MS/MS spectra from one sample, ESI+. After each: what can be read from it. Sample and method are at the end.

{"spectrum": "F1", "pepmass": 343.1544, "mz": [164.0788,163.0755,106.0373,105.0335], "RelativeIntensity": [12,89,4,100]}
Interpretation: [M+H]+ of C20H22O5; best candidate, uncertain: Di(propylene glycol) dibenzoate, CC(COCC(C)OC(=O)c1ccccc1)OC(=O)c1ccccc1. Elutes at 8.8 min.
Peak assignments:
- 163.0755: C10H11O2+
- 105.0335: C7H5O+
Possible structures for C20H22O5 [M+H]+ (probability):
- 0.61 Di(propylene glycol) dibenzoate, CC(COCC(C)OC(=O)c1ccccc1)OC(=O)c1ccccc1
- 0.11 2-(2-benzoyloxypropoxy)propyl benzoate, CC(COC(=O)c1ccccc1)OCC(C)OC(=O)c1ccccc1
- 0.10 3-(3-benzoyloxypropoxy)propyl benzoate, O=C(OCCCOCCCOC(=O)c1ccccc1)c1ccccc1
- 0.09 2-(1-benzoyloxypropan-2-yloxy)propyl benzoate, CC(COC(=O)c1ccccc1)OC(C)COC(=O)c1ccccc1
- 0.09 other

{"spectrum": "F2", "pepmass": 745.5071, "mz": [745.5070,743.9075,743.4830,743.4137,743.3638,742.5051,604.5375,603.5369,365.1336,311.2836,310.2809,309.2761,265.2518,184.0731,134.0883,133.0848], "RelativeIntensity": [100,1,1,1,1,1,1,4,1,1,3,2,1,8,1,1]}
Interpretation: Ranked ion formulas (unconfirmed): C38H75NaO10P+ 0.13. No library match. Elutes at 8.5 min.

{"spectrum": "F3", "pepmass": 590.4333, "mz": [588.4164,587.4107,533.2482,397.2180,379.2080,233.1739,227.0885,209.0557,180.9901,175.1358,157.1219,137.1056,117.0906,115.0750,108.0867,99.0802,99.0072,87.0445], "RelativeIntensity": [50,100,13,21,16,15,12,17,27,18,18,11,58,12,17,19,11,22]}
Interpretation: Small ions: 87.0445 C4H7O2+. No confident formula. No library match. Elutes at 8.4 min.

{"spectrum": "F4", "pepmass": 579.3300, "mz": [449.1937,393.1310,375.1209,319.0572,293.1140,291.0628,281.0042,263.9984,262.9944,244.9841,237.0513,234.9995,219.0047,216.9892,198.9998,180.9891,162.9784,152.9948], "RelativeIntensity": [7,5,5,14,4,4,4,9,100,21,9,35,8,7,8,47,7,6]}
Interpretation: Ion C28H52O10P+, likely [M+H]+ of C28H51O10P; structure open. A better scan would help confirm this. Elutes at 8.2 min.
Peak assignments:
- 449.1937: C20H34O9P+
- 393.1310: C16H26O9P+
- 262.9944: C8H8O8P+
- 244.9841: C8H6O7P+
- 237.0513: C8H14O6P+
- 234.9995: C7H8O7P+
- 219.0047: C7H8O6P+
- 216.9892: C7H6O6P+
- 198.9998: C4H8O7P+
- 180.9891: C4H6O6P+
- 162.9784: C4H4O5P+
- 152.9948: C3H6O5P+
Possible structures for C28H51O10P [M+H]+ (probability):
- 0.13 CCCCOC(=O)CC(C(=O)OCCCC)P(=O)(OCCCC)C(CC(=O)OCCCC)C(=O)OCCCC (in silico)
- 0.87 other

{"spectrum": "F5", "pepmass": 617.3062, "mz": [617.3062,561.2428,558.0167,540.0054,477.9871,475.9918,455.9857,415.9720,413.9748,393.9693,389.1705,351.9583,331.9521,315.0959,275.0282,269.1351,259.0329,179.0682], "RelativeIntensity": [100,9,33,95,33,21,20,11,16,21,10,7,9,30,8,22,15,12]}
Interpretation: Best ion formula, uncertain: C28H51NaO11P+. Much of the strong signal is not assigned to this ion. Elutes at 8.4 min.

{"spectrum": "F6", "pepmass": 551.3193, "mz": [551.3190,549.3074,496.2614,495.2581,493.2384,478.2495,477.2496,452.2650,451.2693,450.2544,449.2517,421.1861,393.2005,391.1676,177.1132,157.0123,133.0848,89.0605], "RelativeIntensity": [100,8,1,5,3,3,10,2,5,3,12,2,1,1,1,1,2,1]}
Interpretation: Best ion formula, uncertain: C28H48NaO9+. Another ion of the same compound would help confirm this. Elutes at 8.4 min.
Peak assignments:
- 551.3190: C28H48NaO9+ (precursor)
- 495.2581: C24H40NaO9+ (loss of C4H8)
- 493.2384: C24H38NaO9+ (loss of C4H10)
- 477.2496: C24H38NaO8+ (loss of C4H10O)
- 421.1861: C20H30NaO8+
- 177.1132: C8H17O4+
- 133.0848: C6H13O3+
- 89.0605: C4H9O2+

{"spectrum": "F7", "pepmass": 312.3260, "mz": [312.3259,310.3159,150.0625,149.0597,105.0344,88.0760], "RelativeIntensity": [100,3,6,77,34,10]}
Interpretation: The ion is C20H42NO+. A better scan would help confirm this. Elutes at 8.9 min.

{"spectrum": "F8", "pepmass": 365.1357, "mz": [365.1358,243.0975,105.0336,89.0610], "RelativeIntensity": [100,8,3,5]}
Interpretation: Best ion formula, uncertain: C20H22NaO5+. Elutes at 8.1 min.
Peak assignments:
- 365.1358: C20H22NaO5+ (precursor)
- 243.0975: C13H16NaO3+
- 105.0336: C7H5O+

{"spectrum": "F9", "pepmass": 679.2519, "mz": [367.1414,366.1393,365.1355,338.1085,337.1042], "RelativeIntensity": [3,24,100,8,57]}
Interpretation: Ranked ion formulas (unconfirmed): C40H39O10+ 0.13. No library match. Elutes at 8.9 min.

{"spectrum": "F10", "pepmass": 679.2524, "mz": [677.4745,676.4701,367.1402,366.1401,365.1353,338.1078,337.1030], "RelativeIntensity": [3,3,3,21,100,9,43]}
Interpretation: Ranked ion formulas (unconfirmed): C40H39O10+ 0.21. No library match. Elutes at 8.4 min.

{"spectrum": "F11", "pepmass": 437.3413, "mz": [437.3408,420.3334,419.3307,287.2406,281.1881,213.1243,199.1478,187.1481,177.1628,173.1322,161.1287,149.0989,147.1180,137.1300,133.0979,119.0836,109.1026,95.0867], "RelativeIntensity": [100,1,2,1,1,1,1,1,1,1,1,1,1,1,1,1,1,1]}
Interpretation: Best ion formula, uncertain: C30H45O2+. Elutes at 8.9 min.
Peak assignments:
- 437.3408: C30H45O2+ (precursor)
- 419.3307: C30H43O+ (loss of H2O)
- 287.2406: C20H31O+
- 281.1881: C20H25O+
- 199.1478: C15H19+
- 187.1481: C14H19+
- 177.1628: C13H21+
- 173.1322: C13H17+
- 147.1180: C11H15+
- 109.1026: C8H13+
- 95.0867: C7H11+

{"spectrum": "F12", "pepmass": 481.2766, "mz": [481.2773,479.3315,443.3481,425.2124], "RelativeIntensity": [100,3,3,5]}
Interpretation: The ion is C24H42NaO8+. Another ion of the same compound would help confirm this. Elutes at 8.2 min.

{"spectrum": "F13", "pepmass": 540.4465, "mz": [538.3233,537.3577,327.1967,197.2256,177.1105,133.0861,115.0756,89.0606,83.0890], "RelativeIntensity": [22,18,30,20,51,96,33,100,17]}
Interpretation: Tentatively CCCCCCCCCCCCCCOCCOCCOCCOCCOCCOCCOCCO or a related isomer (C28H58O8, [M+NH4]+). Elutes at 8.1 min.
Peak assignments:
- 197.2256: C14H29+
- 115.0756: C6H11O2+
Possible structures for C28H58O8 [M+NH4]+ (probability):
- 0.57 CCCCCCCCCCCCCCOCCOCCOCCOCCOCCOCCOCCO
- 0.43 other

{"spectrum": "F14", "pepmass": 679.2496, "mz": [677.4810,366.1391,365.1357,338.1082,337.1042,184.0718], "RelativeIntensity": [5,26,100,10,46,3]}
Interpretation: Ranked ion formulas (unconfirmed): C29H43O18+ 0.09. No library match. Elutes at 8.1 min.

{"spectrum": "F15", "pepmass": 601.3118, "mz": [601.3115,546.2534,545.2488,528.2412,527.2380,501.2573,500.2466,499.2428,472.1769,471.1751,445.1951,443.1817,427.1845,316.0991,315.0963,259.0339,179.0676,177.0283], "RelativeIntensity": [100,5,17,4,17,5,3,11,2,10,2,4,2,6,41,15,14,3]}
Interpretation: Ion C28H51NaO10P+, likely [M+Na]+ of C28H51O10P; structure open. A better scan would help confirm this. Elutes at 8.2 min.
Peak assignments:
- 601.3115: C28H51NaO10P+ (precursor)
- 545.2488: C24H43NaO10P+ (loss of C4H8)
- 527.2380: C24H41NaO9P+ (loss of C4H10O)
- 471.1751: C20H33NaO9P+
- 443.1817: C19H33NaO8P+
- 427.1845: C19H33NaO7P+
- 179.0676: C8H12NaO3+
- 177.0283: C4H11NaO4P+

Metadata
Species: Homo sapiens
Acquired on: maXis
Study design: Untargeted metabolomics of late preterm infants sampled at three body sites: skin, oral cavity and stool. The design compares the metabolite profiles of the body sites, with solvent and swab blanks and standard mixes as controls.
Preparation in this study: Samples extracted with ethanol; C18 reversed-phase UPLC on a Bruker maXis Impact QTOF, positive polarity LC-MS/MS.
Sample: material: oral cavity swab; method: C18 RP-UPLC maXis Impact positive mode; clinical group: healthy late preterm infant
Keywords: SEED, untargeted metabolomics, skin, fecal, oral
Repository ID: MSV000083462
